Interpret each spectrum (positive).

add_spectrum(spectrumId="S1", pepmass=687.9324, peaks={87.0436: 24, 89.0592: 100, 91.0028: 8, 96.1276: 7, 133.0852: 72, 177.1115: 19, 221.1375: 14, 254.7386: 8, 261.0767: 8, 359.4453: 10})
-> Not annotated. The spectrum may be mixed. RT = 6.1 min CE 35.

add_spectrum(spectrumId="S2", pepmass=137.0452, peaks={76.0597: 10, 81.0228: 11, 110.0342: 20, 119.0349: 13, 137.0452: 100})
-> [M+H]+ of C5H4N4O; probably Allopurinol, Oc1ncnc2n[nH]cc12 or a near isomer. Class: Pyrazolopyrimidines. RT = 6.1 min CE 35.
Fragment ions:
  110.0342 = C4H4N3O+
  119.0349 = C5H3N4+
  137.0452 = C5H5N4O+ precursor
Chance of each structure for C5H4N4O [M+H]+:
  Allopurinol, Oc1ncnc2n[nH]cc12: 48%
  Hypoxanthine, Oc1ncnc2nc[nH]c12: 16%
  none of these: 36%

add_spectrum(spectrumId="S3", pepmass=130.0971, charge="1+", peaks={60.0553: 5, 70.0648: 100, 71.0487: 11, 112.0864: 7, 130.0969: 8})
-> C5H12N3O+; most likely C5H11N3O as [M+H]+. No structure assigned. RT = 6.1 min CE 35.
Fragment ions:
  70.0648 = C4H8N+
  71.0487 = C4H7O+
  112.0864 = C5H10N3+
  130.0969 = C5H12N3O+ precursor
Chance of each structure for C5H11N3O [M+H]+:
  4-guanidinobutanal, N=C(N)NCCCC=O: 30%
  2-hydroxypyrrolidine-1-carboximidamide, N=C(N)N1CCCC1O: 15%
  none of these: 55%

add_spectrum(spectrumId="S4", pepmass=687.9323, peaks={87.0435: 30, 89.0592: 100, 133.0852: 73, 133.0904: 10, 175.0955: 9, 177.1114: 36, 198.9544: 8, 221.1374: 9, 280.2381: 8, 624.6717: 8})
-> No annotation. The spectrum may be mixed. RT = 6.2 min CE 35.

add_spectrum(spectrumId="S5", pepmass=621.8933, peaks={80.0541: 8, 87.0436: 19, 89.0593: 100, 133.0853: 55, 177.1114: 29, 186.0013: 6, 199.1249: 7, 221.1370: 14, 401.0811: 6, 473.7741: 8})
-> Unassigned. The spectrum may be mixed. RT = 6.1 min CE 35.

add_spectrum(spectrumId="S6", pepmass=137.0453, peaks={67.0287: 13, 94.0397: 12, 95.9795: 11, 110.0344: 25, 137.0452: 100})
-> [M+H]+ of C5H4N4O; a weak lead is Allopurinol, Oc1ncnc2n[nH]cc12 or something close to it. Class: Pyrazolopyrimidines. RT = 6.2 min CE 35.
Fragment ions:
  67.0287 = C3H3N2+
  94.0397 = C4H4N3+
  110.0344 = C4H4N3O+
  137.0452 = C5H5N4O+ precursor
Chance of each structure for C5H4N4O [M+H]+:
  Allopurinol, Oc1ncnc2n[nH]cc12: 41%
  4-hydroxypyrazolo[4,3-d]pyrimidine, On1cncc2nncc1-2: 4%
  Hypoxanthine, Oc1ncnc2nc[nH]c12: 4%
  none of these: 51%

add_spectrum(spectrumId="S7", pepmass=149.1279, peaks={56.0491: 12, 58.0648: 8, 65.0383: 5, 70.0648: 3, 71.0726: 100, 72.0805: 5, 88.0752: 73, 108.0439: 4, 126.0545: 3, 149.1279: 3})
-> C6H17N2O2+; most likely C6H16N2O2 as [M+H]+. No structure assigned. RT = 6.2 min CE 35.
Fragment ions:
  56.0491 = C3H6N+
  58.0648 = C3H8N+
  65.0383 = C5H5+
  72.0805 = C4H10N+
  88.0752 = C4H10NO+
  149.1279 = C6H17N2O2+ precursor
Chance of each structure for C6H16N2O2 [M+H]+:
  N,N,N',N'-tetramethylethane-1,2-diamine oxide, C[N+](C)([O-])CC[N+](C)(C)[O-] (in silico): 19%
  N'-ethyl-N-methylpropane-1,3-diamine oxide, CC[NH+]([O-])CCC[NH+](C)[O-]: 8%
  N-ethyl-N-[2-[ethyl(hydroxy)amino]ethyl]hydroxylamine, CCN(O)CCN(O)CC: 7%
  none of these: 66%

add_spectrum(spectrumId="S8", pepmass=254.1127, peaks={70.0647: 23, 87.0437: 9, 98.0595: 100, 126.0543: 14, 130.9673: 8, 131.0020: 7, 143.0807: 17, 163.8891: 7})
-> [M+H]+ of C11H15N3O4; a weak lead is O=C1CCC(NC(=O)CN2CCCC2=O)C(=O)N1 or something close to it. Class: Carboxylic acids and derivatives. RT = 6.2 min CE 35.
Fragment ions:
  70.0647 = C4H8N+
  87.0437 = C4H7O2+
  98.0595 = C5H8NO+
  126.0543 = C6H8NO2+
  143.0807 = C6H11N2O2+
Chance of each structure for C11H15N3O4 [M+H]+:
  O=C1CCC(NC(=O)CN2CCCC2=O)C(=O)N1: 54%
  none of these: 46%

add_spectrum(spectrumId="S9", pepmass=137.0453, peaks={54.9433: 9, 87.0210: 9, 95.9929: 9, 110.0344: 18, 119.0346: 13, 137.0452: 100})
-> C5H5N4O+; most likely C5H4N4O as [M+H]+. No structure assigned. RT = 6.1 min CE 35.
Fragment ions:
  110.0344 = C4H4N3O+
  119.0346 = C5H3N4+
  137.0452 = C5H5N4O+ precursor
Chance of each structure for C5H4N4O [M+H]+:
  Allopurinol, Oc1ncnc2n[nH]cc12: 48%
  Hypoxanthine, Oc1ncnc2nc[nH]c12: 30%
  none of these: 22%

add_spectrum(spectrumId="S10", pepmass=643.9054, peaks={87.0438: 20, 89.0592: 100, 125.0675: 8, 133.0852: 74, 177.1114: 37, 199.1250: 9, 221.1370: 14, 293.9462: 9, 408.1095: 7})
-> Unassigned. The spectrum may be mixed. RT = 6.0 min CE 35.

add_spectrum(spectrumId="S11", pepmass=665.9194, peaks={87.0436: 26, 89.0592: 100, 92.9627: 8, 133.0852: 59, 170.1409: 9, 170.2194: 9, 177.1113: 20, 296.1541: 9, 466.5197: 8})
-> Unknown. The spectrum may be mixed. RT = 6.1 min CE 35.

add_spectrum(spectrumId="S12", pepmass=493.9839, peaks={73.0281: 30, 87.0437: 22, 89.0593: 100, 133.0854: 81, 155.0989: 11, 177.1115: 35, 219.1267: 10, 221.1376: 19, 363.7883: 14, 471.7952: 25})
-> Not annotated. The spectrum may be mixed. RT = 6.2 min CE 35.

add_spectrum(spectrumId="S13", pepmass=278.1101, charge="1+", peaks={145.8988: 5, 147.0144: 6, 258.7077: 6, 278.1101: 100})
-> The ion is C11H17N3NaO4+. This ion alone may not settle the call. RT = 6.1 min CE 35.

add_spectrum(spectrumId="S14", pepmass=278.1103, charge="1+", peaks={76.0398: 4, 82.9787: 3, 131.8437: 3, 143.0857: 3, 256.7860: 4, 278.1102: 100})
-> The ion is C11H17N3NaO4+. This ion alone may not settle the call. RT = 6.1 min CE 35.

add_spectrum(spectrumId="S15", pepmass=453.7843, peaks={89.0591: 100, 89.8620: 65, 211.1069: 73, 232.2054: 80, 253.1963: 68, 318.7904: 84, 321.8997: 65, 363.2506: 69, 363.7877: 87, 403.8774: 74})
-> Likely inorganic or metal-containing ion. This scan alone may not settle the call. RT = 6.1 min CE 35.

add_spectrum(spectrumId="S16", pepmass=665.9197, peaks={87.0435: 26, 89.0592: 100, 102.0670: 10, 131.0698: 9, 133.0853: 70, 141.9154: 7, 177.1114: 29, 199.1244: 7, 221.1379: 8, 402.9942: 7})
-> No confident match or formula. The spectrum may be mixed. RT = 6.1 min CE 35.

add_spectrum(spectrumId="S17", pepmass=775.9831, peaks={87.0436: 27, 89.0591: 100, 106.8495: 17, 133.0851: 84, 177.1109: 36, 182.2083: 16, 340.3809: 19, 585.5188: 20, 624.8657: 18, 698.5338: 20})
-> No annotation. The spectrum may be mixed. RT = 6.0 min CE 35.

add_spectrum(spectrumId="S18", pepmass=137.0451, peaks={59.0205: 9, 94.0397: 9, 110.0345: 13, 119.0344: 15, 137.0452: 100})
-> C5H5N4O+; most likely C5H4N4O as [M+H]+. No structure assigned. RT = 6.0 min CE 35.
Fragment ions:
  94.0397 = C4H4N3+
  110.0345 = C4H4N3O+
  119.0344 = C5H3N4+
  137.0452 = C5H5N4O+ precursor
Chance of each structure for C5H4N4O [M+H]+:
  Hypoxanthine, Oc1ncnc2nc[nH]c12: 36%
  Allopurinol, Oc1ncnc2n[nH]cc12: 7%
  2-Hydroxypurine, O=c1ncc2[nH]cnc2[nH]1: 6%
  none of these: 51%

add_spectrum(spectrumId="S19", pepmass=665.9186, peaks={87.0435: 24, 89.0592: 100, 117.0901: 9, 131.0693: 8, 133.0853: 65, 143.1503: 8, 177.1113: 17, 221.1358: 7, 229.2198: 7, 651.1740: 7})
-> Not annotated. The spectrum may be mixed. RT = 6.0 min CE 35.

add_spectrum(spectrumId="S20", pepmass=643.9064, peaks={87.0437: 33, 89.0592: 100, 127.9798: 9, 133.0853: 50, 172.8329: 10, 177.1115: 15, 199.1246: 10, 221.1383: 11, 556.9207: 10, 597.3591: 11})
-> Not annotated. The spectrum may be mixed. RT = 6.1 min CE 35.

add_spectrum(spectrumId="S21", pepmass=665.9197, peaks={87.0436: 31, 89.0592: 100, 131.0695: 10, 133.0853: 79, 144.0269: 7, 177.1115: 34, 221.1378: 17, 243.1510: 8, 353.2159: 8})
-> Unassigned. The spectrum may be mixed. RT = 6.2 min CE 35.

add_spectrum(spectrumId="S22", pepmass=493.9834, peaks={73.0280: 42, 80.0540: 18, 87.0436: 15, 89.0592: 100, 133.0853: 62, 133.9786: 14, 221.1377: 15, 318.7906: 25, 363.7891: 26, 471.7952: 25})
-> Unknown. The spectrum may be mixed. RT = 6.1 min CE 35.

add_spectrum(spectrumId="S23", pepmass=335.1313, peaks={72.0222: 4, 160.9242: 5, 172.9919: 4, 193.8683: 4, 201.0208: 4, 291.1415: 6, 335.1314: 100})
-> Ion formula probably C13H20N4NaO5+. This scan alone may not settle the call. RT = 6.0 min CE 35.

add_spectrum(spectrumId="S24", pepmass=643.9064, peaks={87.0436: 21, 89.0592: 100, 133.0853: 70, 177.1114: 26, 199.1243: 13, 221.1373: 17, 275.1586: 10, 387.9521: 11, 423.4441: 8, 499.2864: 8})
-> Not annotated. The spectrum may be mixed. RT = 6.2 min CE 35.

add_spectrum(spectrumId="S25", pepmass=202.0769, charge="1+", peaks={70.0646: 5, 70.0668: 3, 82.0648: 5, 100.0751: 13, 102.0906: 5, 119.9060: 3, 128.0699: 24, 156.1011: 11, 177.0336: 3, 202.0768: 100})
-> Unassigned. RT = 6.0 min CE 35.

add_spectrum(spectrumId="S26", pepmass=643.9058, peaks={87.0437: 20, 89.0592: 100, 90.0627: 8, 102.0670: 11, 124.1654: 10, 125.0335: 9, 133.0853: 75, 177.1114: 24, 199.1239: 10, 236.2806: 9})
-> No confident match or formula. The spectrum may be mixed. RT = 6.2 min CE 35.

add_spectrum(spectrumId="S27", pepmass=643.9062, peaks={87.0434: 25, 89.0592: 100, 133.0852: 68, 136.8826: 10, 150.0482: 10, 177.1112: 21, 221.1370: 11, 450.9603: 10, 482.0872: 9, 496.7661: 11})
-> Unknown. The spectrum may be mixed. RT = 6.0 min CE 35.

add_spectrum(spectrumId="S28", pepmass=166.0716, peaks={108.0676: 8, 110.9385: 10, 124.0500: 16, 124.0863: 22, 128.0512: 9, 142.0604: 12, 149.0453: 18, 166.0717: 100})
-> C6H8N5O+; most likely C6H7N5O as [M+H]+. No structure assigned. RT = 6.0 min CE 35.

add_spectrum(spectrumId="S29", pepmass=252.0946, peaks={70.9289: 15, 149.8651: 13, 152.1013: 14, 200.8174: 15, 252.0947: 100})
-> The ion is C9H15N3NaO4+. This ion alone may not settle the call. RT = 6.1 min CE 35.

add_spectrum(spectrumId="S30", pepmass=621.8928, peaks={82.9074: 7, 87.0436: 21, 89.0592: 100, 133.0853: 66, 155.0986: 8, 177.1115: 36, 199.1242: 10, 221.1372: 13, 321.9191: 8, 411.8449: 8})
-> No annotation. The spectrum may be mixed. RT = 6.1 min CE 35.

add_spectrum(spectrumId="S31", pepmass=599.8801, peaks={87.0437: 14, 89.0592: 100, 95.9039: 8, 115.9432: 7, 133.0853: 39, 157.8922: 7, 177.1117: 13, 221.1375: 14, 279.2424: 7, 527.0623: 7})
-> Not annotated. The spectrum may be mixed. RT = 6.2 min CE 35.

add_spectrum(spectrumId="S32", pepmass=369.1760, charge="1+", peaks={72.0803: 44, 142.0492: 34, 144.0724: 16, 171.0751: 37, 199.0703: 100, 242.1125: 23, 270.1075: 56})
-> Formula candidates: C16H25N4O6+ (score 0.68, explains 91%). If right, neutral C16H24N4O6, [M+H]+. Under C16H25N4O6+: main product ions: 270.1075 C11H16N3O5+, 242.1125 C10H16N3O4+, 199.0703 C8H11N2O4+, 171.0751 C7H11N2O3+, 142.0492 C6H8NO3+, 72.0803 C4H10N+. RT = 6.0 min CE 35.

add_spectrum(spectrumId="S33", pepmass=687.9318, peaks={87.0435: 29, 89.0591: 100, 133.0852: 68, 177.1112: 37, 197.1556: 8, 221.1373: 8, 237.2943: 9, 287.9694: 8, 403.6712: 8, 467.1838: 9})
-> Unassigned. The spectrum may be mixed. RT = 6.0 min CE 35.

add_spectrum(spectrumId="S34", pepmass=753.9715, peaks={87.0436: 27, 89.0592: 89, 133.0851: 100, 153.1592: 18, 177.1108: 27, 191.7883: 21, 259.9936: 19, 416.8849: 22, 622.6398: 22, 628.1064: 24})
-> No confident match or formula. The spectrum may be mixed. RT = 6.2 min CE 35.

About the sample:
Sample origin: Homo sapiens
Acquired on: Obitrap ID-X Tribrid
Run details: decomposition stage: Fresh; time: 2-10 days (fresh, pre-placement); material: tibial bone; method: HILIC, positive ESI, metabolomics; clinical group: deceased body donor
Dataset: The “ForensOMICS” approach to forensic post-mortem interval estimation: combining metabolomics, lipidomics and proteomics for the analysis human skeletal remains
